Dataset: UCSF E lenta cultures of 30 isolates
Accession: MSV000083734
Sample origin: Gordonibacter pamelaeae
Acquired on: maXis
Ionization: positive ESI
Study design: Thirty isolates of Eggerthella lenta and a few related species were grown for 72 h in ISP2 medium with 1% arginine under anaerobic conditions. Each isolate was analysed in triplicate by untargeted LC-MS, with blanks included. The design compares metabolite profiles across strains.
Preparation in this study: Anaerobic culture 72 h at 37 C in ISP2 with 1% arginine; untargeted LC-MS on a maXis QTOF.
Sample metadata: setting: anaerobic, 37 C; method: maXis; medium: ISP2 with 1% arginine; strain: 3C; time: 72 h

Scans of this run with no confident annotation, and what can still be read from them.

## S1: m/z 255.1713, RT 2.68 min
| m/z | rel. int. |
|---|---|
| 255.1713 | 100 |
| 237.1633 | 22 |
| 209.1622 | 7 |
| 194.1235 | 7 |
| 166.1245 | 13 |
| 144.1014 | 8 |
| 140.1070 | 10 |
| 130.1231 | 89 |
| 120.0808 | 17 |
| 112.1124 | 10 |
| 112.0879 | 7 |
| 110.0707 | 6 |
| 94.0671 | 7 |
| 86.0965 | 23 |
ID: Likely formula C13H22N2O3 ([M+H]+, ion C13H23N2O3+).

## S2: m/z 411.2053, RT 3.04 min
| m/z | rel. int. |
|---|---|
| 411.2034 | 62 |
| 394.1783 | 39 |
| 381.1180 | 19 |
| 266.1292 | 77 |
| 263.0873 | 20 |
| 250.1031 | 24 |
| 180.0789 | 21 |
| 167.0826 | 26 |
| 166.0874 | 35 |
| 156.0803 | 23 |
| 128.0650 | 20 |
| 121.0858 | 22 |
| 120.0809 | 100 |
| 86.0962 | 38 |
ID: Mass differences fit NH3 to 394.1783. By mass alone: 166.0874 C9H12NO2+, 120.0809 C8H10N+, 86.0962 C5H12N+. Possible markers: 120.0809 (phenylalanine immonium), 86.0962 (leucine or isoleucine immonium). Formula candidates: C22H27N4O4+ 0.28; C19H31N4O4S+ 0.10. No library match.

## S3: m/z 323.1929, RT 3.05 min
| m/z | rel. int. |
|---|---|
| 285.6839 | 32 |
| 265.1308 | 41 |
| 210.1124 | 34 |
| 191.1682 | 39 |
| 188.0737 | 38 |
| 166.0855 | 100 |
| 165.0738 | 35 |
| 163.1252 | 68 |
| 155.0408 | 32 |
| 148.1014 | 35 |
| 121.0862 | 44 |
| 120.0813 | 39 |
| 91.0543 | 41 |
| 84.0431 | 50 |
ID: By mass alone: 121.0862 C5H13O3+, 120.0813 C8H10N+, 91.0543 C7H7+. Possible markers: 120.0813 (phenylalanine immonium), 91.0543 (benzyl or tropylium). Formula: undetermined. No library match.

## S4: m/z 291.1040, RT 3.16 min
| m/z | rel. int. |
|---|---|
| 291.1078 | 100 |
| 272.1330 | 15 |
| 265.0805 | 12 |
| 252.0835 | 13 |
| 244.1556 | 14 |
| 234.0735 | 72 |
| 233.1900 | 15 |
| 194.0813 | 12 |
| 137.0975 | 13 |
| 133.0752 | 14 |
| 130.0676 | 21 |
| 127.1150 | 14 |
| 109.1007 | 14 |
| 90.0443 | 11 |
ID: By mass alone: 109.1007 C8H13+. Formula: undetermined. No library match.

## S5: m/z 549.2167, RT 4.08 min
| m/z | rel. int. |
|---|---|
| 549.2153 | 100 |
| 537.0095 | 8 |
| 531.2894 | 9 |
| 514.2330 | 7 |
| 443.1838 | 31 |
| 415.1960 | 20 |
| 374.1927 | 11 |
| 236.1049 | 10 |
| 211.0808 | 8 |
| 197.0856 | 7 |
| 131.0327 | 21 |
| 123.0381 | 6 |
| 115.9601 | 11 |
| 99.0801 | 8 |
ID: Formula: undetermined. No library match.

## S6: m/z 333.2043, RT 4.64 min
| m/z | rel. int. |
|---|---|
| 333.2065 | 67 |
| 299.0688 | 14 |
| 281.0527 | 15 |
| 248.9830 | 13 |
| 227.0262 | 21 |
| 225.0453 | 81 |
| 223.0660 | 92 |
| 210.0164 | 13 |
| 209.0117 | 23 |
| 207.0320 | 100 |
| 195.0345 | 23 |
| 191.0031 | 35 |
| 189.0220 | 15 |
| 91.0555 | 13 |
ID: Formula: undetermined. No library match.

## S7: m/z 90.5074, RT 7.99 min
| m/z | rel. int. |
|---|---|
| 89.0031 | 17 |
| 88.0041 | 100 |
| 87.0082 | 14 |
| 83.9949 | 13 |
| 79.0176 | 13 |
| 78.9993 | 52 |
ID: Formula: undetermined. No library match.

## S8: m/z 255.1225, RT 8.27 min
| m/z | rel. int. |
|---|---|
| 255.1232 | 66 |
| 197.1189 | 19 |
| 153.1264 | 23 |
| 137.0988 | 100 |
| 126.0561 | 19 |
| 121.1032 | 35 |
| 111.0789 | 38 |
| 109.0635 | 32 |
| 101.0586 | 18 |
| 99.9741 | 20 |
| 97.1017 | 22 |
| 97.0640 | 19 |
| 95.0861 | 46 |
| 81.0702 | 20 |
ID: Mass differences fit C6H10O4 to 109.0635. By mass alone: 97.1017 C7H13+, 95.0861 C7H11+, 81.0702 C6H9+. Formula: undetermined. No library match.
